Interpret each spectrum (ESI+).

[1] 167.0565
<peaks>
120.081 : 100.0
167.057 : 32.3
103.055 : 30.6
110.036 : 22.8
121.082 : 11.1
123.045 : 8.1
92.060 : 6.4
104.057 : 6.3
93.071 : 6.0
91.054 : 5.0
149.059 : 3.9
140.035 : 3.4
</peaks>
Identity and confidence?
Ion formula C6H7N4O2+; adduct and structure open. Much of the strong signal is not assigned to this ion. It comes off at 0.7 min.

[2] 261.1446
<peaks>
243.134 : 100.0 "C11H19N2O4+ (loss of H2O)"
197.129 : 81.7 "C10H17N2O2+ (loss of CH2O2 + H2O)"
242.149 : 36.5
132.101 : 33.9 "C6H14NO2+"
244.136 : 9.5
226.128 : 8.1
152.106 : 7.1
155.085 : 6.9
198.129 : 6.7
101.074 : 6.7
259.221 : 5.1
143.118 : 4.7 "C7H15N2O+"
102.052 : 4.7
130.068 : 3.8
215.138 : 3.8
175.111 : 3.4
</peaks>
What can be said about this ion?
Tentative composition C11H21N2O5+. The call may need more than this one scan. It comes off at 0.8 min.
Candidates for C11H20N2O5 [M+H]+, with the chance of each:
- gamma-Glutamylleucine, CC(C)CC(NC(=O)CCC(N)C(=O)O)C(=O)O (6%)
- gamma-Glu-Ile, CCC(C)C(NC(=O)CCC(N)C(=O)O)C(=O)O (4%)
- something else (90%)

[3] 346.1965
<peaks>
187.108 : 100.0 "C8H15N2O3+"
215.103 : 35.9 "C9H15N2O4+"
201.123 : 31.2 "C9H17N2O3+"
142.084 : 19.0
229.117 : 9.6 "C10H17N2O4+"
170.076 : 9.0 "C3H12N3O5+"
185.166 : 7.6
202.127 : 7.6
127.086 : 7.5 "C6H11N2O+"
156.102 : 7.4 "C8H14NO2+"
188.070 : 7.3 "C11H10NO2+"
158.101 : 7.1
216.102 : 7.0 "C13H14NO2+"
157.097 : 6.8 "C7H13N2O2+"
311.155 : 6.8
200.141 : 6.5
213.163 : 6.4
226.120 : 6.2
228.130 : 6.2
110.070 : 6.1 "C5H8N3+"
186.122 : 6.1
231.178 : 6.1
132.102 : 6.0 "C6H14NO2+"
282.184 : 6.0
129.100 : 6.0
227.112 : 5.9
346.195 : 5.8 "precursor"
183.109 : 5.6
</peaks>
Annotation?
Tentative composition C15H28N3O6+. It comes off at 3.1 min.
Candidates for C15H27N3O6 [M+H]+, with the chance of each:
- Val-Asp-Ile, CCC(C)C(NC(=O)C(CC(=O)O)NC(=O)C(N)C(C)C)C(=O)O (21%)
- Leu-Asp-Val, CC(C)CC(N)C(=O)NC(CC(=O)O)C(=O)NC(C(=O)O)C(C)C (5%)
- Asp-Val-Leu, CC(C)CC(NC(=O)C(NC(=O)C(N)CC(=O)O)C(C)C)C(=O)O (4%)
- something else (70%)

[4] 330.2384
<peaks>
136.075 : 100.0 "C8H10NO+"
185.165 : 59.1 "C10H21N2O+"
213.158 : 46.7 "C11H21N2O2+"
231.170 : 17.9 "C11H23N2O3+ (loss of C5H9NO)"
214.162 : 13.2
120.080 : 12.7 "C8H10N+"
137.079 : 11.9
201.124 : 10.5 "C9H17N2O3+"
217.152 : 10.3
119.049 : 10.0 "C8H7O+"
187.144 : 8.8 "C9H19N2O2+"
199.143 : 8.3 "C10H19N2O2+"
330.236 : 7.9 "precursor"
173.128 : 6.9 "C8H17N2O2+"
171.151 : 6.9
110.070 : 6.8
129.102 : 6.4 "C6H13N2O+"
166.084 : 6.3
186.168 : 5.9
299.255 : 5.9
112.087 : 5.8 "C5H10N3+"
118.086 : 5.4 "C5H12NO2+"
146.058 : 5.2
138.082 : 5.1
243.072 : 4.8
328.221 : 4.8
243.172 : 4.5
132.102 : 4.4 "C6H14NO2+"
</peaks>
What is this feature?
Likely formula C16H31N3O4 ([M+H]+, ion C16H32N3O4+). It comes off at 3.3 min.

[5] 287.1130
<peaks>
287.113 : 100.0 "precursor"
172.088 : 30.4 "C12H12O+•"
173.106 : 23.8 "C11H13N2+"
243.091 : 18.7
269.176 : 16.6
198.067 : 14.5 "C11H8N3O+ (loss of C3H7NO2)"
216.078 : 9.5
161.062 : 7.5
130.066 : 7.2 "C9H8N+"
201.099 : 7.1
189.105 : 7.0
244.095 : 6.8
170.069 : 6.6 "C7H10N2O3+•"
233.102 : 5.5 "C11H13N4O2+ (loss of C3H2O)"
158.091 : 5.4
145.077 : 4.8
229.156 : 4.8
173.138 : 4.7
174.113 : 4.6
197.114 : 4.6
</peaks>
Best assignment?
[M+H]+ of C14H14N4O3; best candidate, uncertain: 10-(2-hydroxyethyl)-7,8-dimethylbenzo[g]pteridine-2,4-dione, Cc1cc2nc3c(=O)[nH]c(=O)nc-3n(CCO)c2cc1C. It comes off at 3.5 min.
Candidates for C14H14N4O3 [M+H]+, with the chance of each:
- 10-(2-hydroxyethyl)-7,8-dimethylbenzo[g]pteridine-2,4-dione, Cc1cc2nc3c(=O)[nH]c(=O)nc-3n(CCO)c2cc1C (60%)
- something else (40%)

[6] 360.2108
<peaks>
201.123 : 100.0 "C9H17N2O3+"
229.118 : 75.0 "C10H17N2O4+"
186.123 : 20.4 "C8H16N3O2+"
141.102 : 15.1 "C7H13N2O+"
202.129 : 13.1
156.103 : 12.8
143.115 : 10.8
183.113 : 9.4 "C9H15N2O2+"
171.112 : 8.6 "C8H15N2O2+"
132.102 : 8.6 "C6H14NO2+"
120.079 : 7.9
189.123 : 7.4 "C8H17N2O3+"
200.138 : 7.2 "C9H18N3O2+"
127.088 : 6.8
245.185 : 5.8 "C12H25N2O3+"
142.089 : 5.7
244.167 : 5.7
231.115 : 5.6
284.145 : 5.5
358.160 : 5.1
247.070 : 5.0
166.088 : 5.0
230.124 : 4.9
341.225 : 4.7
155.117 : 4.3
214.123 : 4.2 "C14H16NO+"
360.212 : 4.1 "precursor"
342.204 : 4.1
</peaks>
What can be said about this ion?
Tentative composition C16H30N3O6+. A better scan would help confirm this. It comes off at 3.6 min.
Candidates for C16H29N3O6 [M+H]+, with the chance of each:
- Asp-Ile-Leu, CCC(C)C(NC(=O)C(N)CC(=O)O)C(=O)NC(CC(C)C)C(=O)O (11%)
- Asp-Ile-Ile, CCC(C)C(NC(=O)C(NC(=O)C(N)CC(=O)O)C(C)CC)C(=O)O (9%)
- Asp-Leu-Leu, CC(C)CC(NC(=O)C(CC(C)C)NC(=O)C(N)CC(=O)O)C(=O)O (6%)
- Leu-Asp-Leu, CC(C)CC(N)C(=O)NC(CC(=O)O)C(=O)NC(CC(C)C)C(=O)O (5%)
- Asp-Leu-Ile, CCC(C)C(NC(=O)C(CC(C)C)NC(=O)C(N)CC(=O)O)C(=O)O (4%)
- something else (65%)

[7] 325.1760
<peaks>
182.081 : 100.0 "C9H12NO3+"
164.070 : 95.2 "C9H10NO2+"
136.075 : 79.0 "C8H10NO+"
126.090 : 22.3
165.073 : 15.4
183.085 : 9.1
120.081 : 8.5 "C8H10N+"
325.176 : 8.2 "precursor"
310.053 : 7.9
199.181 : 6.9
242.185 : 6.6
137.078 : 6.4
175.125 : 5.7
200.092 : 4.7 "C9H14NO4+"
285.274 : 4.6
137.057 : 4.6
178.123 : 4.1 "C11H16NO+"
129.101 : 3.8
217.162 : 3.8
213.150 : 3.6
</peaks>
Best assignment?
Tentative composition C16H25N2O5+. The call may need more than this one scan. It comes off at 3.6 min.

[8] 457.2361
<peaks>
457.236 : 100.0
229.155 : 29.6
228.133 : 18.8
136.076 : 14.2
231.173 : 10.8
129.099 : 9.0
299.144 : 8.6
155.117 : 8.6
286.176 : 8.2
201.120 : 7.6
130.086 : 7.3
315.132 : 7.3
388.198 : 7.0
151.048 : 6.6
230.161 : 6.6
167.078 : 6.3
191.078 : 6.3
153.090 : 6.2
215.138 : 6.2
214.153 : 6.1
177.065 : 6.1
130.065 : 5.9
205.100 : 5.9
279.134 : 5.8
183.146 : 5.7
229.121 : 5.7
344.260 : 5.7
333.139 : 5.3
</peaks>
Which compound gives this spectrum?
Small ions: 136.076 C8H10NO+, 130.065 C9H8N+. Often a marker: 136.076 (tyrosine immonium), 130.065 (indole methylene); isomers are possible. It comes off at 3.7 min.

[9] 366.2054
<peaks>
207.112 : 100.0 "C11H15N2O2+"
120.081 : 50.1 "C8H10N+"
235.107 : 36.8 "C12H15N2O3+"
364.220 : 22.3
144.080 : 18.0 "C10H10N+"
194.101 : 16.5
236.107 : 13.7 "C16H14NO+"
279.169 : 13.5 "C15H23N2O3+ (loss of C3H5NO2)"
121.084 : 12.5
208.117 : 9.6
226.152 : 9.6
136.076 : 9.4 "C8H10NO+"
239.143 : 9.2 "C17H19O+"
110.072 : 8.3
162.091 : 8.2 "C10H12NO+"
129.104 : 8.0
174.105 : 6.7
170.118 : 6.5 "C9H16NO2+"
152.081 : 5.8 "C7H10N3O+"
222.088 : 5.6 "C10H12N3O3+"
126.090 : 5.2
229.153 : 5.0
149.068 : 4.8
230.069 : 4.8
233.157 : 4.8
</peaks>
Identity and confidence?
Likely formula C18H27N3O5 ([M+H]+, ion C18H28N3O5+). Likely class: Polypeptides. It comes off at 3.7 min.
Candidates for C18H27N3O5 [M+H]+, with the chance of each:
- Ser-Phe-Leu, CC(C)CC(NC(=O)C(Cc1ccccc1)NC(=O)C(N)CO)C(=O)O (20%)
- Ser-Phe-Ile, CCC(C)C(NC(=O)C(Cc1ccccc1)NC(=O)C(N)CO)C(=O)O (14%)
- something else (66%)

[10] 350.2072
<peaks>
120.081 : 100.0 "C8H10N+"
191.118 : 97.5 "C11H15N2O+"
219.112 : 72.2 "C12H15N2O2+"
279.170 : 25.2 "C15H23N2O3+ (loss of C3H5NO)"
220.115 : 12.8
192.121 : 11.6
132.101 : 9.6 "C6H14NO2+"
121.084 : 8.8
350.207 : 8.5 "precursor"
103.053 : 6.7
196.093 : 4.9
133.063 : 4.7
288.156 : 4.3
312.194 : 4.3
286.109 : 4.2
110.073 : 4.1
348.151 : 3.9
233.166 : 3.4
143.117 : 3.4
280.175 : 2.7
186.088 : 2.7
</peaks>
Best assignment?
[M+H]+ of C18H27N3O4; a weak lead is Ala-Phe-Leu, CC(C)CC(NC(=O)C(Cc1ccccc1)NC(=O)C(C)N)C(=O)O or something close to it. It comes off at 3.7 min.
Candidates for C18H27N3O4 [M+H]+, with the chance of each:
- Ala-Phe-Leu, CC(C)CC(NC(=O)C(Cc1ccccc1)NC(=O)C(C)N)C(=O)O (10%)
- Ala-Phe-Ile, CCC(C)C(NC(=O)C(Cc1ccccc1)NC(=O)C(C)N)C(=O)O (6%)
- something else (84%)

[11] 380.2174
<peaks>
187.144 : 100.0 "C9H19N2O2+"
215.139 : 58.1 "C10H19N2O3+"
120.081 : 32.9 "C8H10N+"
378.153 : 30.5
249.123 : 22.2 "C13H17N2O3+"
207.112 : 15.6 "C11H15N2O2+"
221.128 : 13.0 "C12H17N2O2+"
129.103 : 12.9
136.078 : 12.7
279.171 : 12.4 "C15H23N2O3+"
261.162 : 12.0
378.196 : 12.0
203.143 : 11.6 "C14H19O+"
101.073 : 11.5
347.222 : 10.6
188.147 : 10.0
157.059 : 9.2
143.120 : 9.2
142.126 : 9.0
145.103 : 8.6
233.149 : 8.5 "C10H21N2O4+"
380.217 : 8.2 "precursor"
185.132 : 8.0 "C14H17+"
360.140 : 8.0
132.104 : 7.6
365.232 : 7.0
91.052 : 6.9
355.194 : 6.9
</peaks>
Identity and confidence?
Likely formula C19H29N3O5 ([M+H]+, ion C19H30N3O5+). It comes off at 3.7 min.
Candidates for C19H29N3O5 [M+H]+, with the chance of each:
- Thr-Leu-Phe, CC(C)CC(NC(=O)C(N)C(C)O)C(=O)NC(Cc1ccccc1)C(=O)O (23%)
- Thr-Ile-Phe, CCC(C)C(NC(=O)C(N)C(C)O)C(=O)NC(Cc1ccccc1)C(=O)O (21%)
- Leu-Thr-Phe, CC(C)CC(N)C(=O)NC(C(=O)NC(Cc1ccccc1)C(=O)O)C(C)O (3%)
- something else (53%)

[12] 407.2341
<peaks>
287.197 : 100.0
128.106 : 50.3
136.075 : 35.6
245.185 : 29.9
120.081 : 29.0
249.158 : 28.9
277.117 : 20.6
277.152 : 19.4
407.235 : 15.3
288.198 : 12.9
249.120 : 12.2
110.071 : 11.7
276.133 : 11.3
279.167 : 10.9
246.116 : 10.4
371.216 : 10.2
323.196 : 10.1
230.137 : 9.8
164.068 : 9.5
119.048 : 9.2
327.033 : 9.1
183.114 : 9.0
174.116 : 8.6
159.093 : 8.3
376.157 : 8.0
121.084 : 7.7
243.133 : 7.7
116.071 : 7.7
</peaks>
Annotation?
Small ions: 120.081 C8H10N+, 116.071 C5H10NO2+, 110.071 C5H8N3+. Often a marker: 120.081 (phenylalanine immonium); isomers are possible. It comes off at 3.8 min.

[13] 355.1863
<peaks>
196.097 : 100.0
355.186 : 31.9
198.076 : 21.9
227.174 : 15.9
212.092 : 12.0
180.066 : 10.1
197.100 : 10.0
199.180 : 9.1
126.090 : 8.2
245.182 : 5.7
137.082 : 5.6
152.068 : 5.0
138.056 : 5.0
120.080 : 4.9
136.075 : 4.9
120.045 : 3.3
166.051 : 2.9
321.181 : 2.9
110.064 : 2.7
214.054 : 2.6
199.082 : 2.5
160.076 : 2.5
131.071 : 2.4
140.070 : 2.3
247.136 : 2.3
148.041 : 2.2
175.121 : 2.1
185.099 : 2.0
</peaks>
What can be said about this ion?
Candidate ion formulas, none certain: C17H27N2O6+, score 0.41. It comes off at 3.8 min.

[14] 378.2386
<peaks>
185.164 : 100.0 "C10H21N2O+"
213.160 : 84.9 "C11H21N2O2+"
120.081 : 81.8 "C8H10N+"
247.145 : 67.1 "C14H19N2O2+"
219.149 : 65.8 "C13H19N2O+"
279.169 : 54.7 "C15H23N2O3+ (loss of C5H9NO)"
220.152 : 28.4
233.165 : 26.1 "C14H21N2O+"
378.239 : 26.0 "precursor"
217.139 : 23.4
376.221 : 22.7
166.086 : 22.1 "C9H12NO2+"
121.082 : 13.6
261.161 : 11.5
229.154 : 10.8 "C11H21N2O3+"
262.162 : 10.7
191.152 : 10.5
263.133 : 9.7
186.110 : 9.6
235.095 : 9.5
186.171 : 9.3
183.113 : 9.0 "C9H15N2O2+"
215.133 : 8.6
172.113 : 8.5
238.048 : 8.3
229.088 : 8.2
175.084 : 8.0
144.079 : 7.8
</peaks>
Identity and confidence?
Likely formula C20H31N3O4 ([M+H]+, ion C20H32N3O4+). A better scan would help confirm this. It comes off at 3.8 min.
Candidates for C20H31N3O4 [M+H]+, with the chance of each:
- Val-Ile-Phe, CCC(C)C(NC(=O)C(N)C(C)C)C(=O)NC(Cc1ccccc1)C(=O)O (8%)
- Ile-Val-Phe, CCC(C)C(N)C(=O)NC(C(=O)NC(Cc1ccccc1)C(=O)O)C(C)C (8%)
- Val-Leu-Phe, CC(C)CC(NC(=O)C(N)C(C)C)C(=O)NC(Cc1ccccc1)C(=O)O (6%)
- Leu-Val-Phe, CC(C)CC(N)C(=O)NC(C(=O)NC(Cc1ccccc1)C(=O)O)C(C)C (4%)
- something else (74%)

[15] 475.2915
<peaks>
229.156 : 100.0 "C11H21N2O3+"
120.081 : 31.4 "C8H10N+"
230.157 : 22.8
475.295 : 20.3 "precursor"
265.152 : 15.8
263.140 : 13.6 "C14H19N2O3+"
213.160 : 11.1 "C11H21N2O2+"
279.172 : 11.1 "C15H23N2O3+"
123.040 : 10.0 "C2H7N2O4+"
473.213 : 9.9
210.113 : 9.5 "C11H16NO3+"
245.186 : 9.5 "C12H25N2O3+"
247.145 : 9.5 "C14H19N2O2+"
136.074 : 9.0
360.229 : 8.9 "C20H30N3O3+"
231.167 : 8.8
182.072 : 8.1
121.084 : 7.3
219.149 : 7.2 "C13H19N2O+"
133.084 : 7.1
345.210 : 6.8
130.087 : 6.7 "C6H12NO2+"
441.269 : 6.7
229.119 : 6.4 "C10H17N2O4+"
129.102 : 6.0 "C6H13N2O+"
457.311 : 5.8
201.116 : 5.7
124.079 : 5.6
</peaks>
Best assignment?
Tentative composition C25H39N4O5+. It comes off at 4.0 min.

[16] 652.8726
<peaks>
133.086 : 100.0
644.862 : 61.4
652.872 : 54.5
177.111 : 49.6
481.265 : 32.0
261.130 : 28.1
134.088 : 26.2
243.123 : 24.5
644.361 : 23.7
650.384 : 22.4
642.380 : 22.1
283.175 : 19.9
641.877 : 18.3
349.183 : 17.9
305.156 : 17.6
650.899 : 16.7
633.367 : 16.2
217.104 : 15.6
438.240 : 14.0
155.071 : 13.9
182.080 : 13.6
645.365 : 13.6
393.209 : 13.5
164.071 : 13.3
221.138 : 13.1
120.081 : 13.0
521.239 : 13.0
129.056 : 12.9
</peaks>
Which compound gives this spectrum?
Small ions: 155.071 C8H11O3+, 120.081 C8H10N+. It comes off at 4.0 min.

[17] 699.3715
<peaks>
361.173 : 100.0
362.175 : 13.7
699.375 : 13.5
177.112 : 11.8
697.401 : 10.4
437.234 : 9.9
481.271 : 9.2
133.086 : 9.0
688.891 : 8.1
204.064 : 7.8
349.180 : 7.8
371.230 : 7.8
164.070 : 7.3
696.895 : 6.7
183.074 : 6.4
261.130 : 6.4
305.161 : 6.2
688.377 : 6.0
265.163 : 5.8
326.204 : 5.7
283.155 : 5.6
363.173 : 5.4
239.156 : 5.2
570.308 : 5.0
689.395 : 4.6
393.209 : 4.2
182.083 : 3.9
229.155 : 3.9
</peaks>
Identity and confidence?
Candidate ion formulas, none certain: C38H50F3N4O5+, score 0.34. It comes off at 4.1 min.

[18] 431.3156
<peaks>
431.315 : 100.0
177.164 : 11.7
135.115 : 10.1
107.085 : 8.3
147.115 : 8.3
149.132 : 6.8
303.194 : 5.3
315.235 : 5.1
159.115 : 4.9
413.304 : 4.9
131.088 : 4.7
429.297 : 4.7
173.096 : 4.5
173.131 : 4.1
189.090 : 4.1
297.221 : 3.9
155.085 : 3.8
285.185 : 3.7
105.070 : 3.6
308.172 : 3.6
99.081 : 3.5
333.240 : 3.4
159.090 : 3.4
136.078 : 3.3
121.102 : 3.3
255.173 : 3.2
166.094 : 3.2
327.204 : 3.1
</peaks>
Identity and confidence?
Tentative composition C27H43O4+. It comes off at 4.1 min.

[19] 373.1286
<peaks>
137.059 : 100.0 "C8H9O2+"
355.117 : 53.0 "C20H19O6+ (loss of H2O)"
219.065 : 36.7 "C12H11O4+"
373.129 : 28.1 "precursor"
327.124 : 21.7 "C19H19O5+ (loss of CH2O2)"
253.085 : 17.1 "C16H13O3+"
191.070 : 16.2 "C11H11O3+"
285.111 : 11.8 "C17H17O4+ (loss of C3H4O3)"
138.062 : 10.3
203.071 : 10.2 "C12H11O3+"
122.037 : 8.6
356.119 : 8.0
337.106 : 7.8 "C20H17O5+ (loss of 2 H2O)"
225.088 : 7.6
295.097 : 7.5 "C18H15O4+ (loss of C2H6O3)"
220.070 : 6.9
328.122 : 5.5
322.083 : 5.3
177.056 : 5.1 "C10H9O3+"
309.109 : 5.0
267.101 : 4.9 "C17H15O3+"
280.074 : 4.9
238.060 : 4.1
161.059 : 3.9
188.044 : 3.8
270.085 : 3.5
221.060 : 3.1
252.077 : 3.1
</peaks>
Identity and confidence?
Likely formula C20H20O7 ([M+H]+, ion C20H21O7+). It comes off at 4.1 min.

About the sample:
Organism or sample type: Homo sapiens
Instrument: maXis
Study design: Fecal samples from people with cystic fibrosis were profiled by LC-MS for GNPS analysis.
Run details: material: feces; clinical group: cystic fibrosis
Study: CF Fecal study
